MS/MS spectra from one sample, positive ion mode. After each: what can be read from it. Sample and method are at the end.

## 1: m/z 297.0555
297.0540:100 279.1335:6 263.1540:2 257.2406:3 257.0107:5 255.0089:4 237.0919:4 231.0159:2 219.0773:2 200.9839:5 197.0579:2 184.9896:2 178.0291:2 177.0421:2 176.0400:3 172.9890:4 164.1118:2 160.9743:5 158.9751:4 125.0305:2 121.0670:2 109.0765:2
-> The ion is C14H15Cl2N2O+. Observed at 4.0 min.

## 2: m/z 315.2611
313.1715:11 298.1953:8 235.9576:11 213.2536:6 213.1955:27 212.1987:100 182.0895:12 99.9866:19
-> Best ion formula, uncertain: C17H35N2O3+. This scan alone may not settle the call. Much of the strong signal is not assigned to this ion. Observed at 4.1 min.

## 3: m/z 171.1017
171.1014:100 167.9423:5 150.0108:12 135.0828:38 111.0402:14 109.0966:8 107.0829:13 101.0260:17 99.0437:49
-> The ion is C9H15O3+. This scan alone may not settle the call. Observed at 4.2 min.

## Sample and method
Organism or sample type: Homo sapiens
Instrument: maXis
Preparation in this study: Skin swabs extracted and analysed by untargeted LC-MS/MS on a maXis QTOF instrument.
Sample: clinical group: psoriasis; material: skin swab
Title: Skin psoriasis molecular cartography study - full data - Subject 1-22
Keywords: Skin, Psoriasis
